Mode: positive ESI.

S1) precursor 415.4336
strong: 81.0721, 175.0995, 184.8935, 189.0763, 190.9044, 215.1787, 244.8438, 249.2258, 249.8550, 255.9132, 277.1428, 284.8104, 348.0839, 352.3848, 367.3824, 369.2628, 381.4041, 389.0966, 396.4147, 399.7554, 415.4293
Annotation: Best ion formula, uncertain: C26H56NO2+. The selected precursor is its M+1 isotope peak. Retention time: 519 s.

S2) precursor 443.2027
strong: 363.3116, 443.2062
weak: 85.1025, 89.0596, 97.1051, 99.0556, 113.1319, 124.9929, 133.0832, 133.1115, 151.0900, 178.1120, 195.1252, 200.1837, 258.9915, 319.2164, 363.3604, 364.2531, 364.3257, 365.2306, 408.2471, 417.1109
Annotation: Small ions: 113.1319 C8H17+, 89.0596 C4H9O2+, 85.1025 C6H13+. Possible markers: 89.0596 (polyethylene glycol unit). No formula scored well. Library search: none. Retention time: 371 s.

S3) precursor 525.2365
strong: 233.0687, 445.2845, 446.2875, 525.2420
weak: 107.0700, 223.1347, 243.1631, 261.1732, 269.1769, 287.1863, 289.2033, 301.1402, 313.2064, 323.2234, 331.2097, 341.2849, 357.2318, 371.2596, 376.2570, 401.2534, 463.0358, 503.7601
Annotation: Precursor loses SO3 to 445.2845. Small ions: 107.0700 C4H11O3+. No formula scored well. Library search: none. Retention time: 376 s.

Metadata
Species: Homo sapiens
MS platform: maXis
Preparation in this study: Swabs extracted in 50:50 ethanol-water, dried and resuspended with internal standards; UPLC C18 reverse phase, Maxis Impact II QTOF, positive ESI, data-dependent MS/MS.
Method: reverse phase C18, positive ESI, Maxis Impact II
Time: Week 5
Clinical group: healthy
Material: skin swab, armpit
Project: Lululemon clothes study
Repository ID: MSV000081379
